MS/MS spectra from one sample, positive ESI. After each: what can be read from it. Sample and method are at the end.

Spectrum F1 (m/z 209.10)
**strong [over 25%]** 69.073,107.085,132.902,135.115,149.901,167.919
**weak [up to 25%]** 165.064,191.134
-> Reads as inorganic or metal-containing ion. This scan alone may not settle the call. (p = 0.78). Elutes at 798 s.

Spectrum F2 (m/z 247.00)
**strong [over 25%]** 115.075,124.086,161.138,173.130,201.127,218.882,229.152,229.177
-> Reads as inorganic or metal-containing ion. This scan alone may not settle the call. (p = 0.78). Elutes at 798 s.

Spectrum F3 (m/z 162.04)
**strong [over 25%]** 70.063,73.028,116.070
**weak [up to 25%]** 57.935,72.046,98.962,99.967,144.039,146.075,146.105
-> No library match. Formula: undetermined. Elutes at 798 s.

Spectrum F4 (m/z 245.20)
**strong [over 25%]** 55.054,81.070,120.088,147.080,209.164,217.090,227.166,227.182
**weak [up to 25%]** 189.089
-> Reads as inorganic or metal-containing ion. This scan alone may not settle the call. (p = 0.78). Elutes at 798 s.

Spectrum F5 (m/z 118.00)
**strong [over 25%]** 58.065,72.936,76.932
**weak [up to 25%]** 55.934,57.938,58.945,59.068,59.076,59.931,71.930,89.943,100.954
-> Reads as inorganic or metal-containing ion. This scan alone may not settle the call. (p = 0.78). Elutes at 797 s.

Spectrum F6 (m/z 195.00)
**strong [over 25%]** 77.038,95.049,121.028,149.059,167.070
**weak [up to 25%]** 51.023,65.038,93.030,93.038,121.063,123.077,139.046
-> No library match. Formula: undetermined. Elutes at 798 s.

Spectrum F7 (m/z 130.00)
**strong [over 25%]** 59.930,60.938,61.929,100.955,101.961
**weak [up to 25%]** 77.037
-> Reads as inorganic or metal-containing ion. (p = 0.80). Elutes at 798 s.

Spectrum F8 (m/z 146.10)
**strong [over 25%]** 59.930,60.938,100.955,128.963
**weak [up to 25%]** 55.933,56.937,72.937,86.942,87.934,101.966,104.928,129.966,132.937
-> Reads as inorganic or metal-containing ion. (p = 0.80). Elutes at 797 s.

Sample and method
Instrument: ABI Sciex 5600 TripleTOF
Run type: standard
Run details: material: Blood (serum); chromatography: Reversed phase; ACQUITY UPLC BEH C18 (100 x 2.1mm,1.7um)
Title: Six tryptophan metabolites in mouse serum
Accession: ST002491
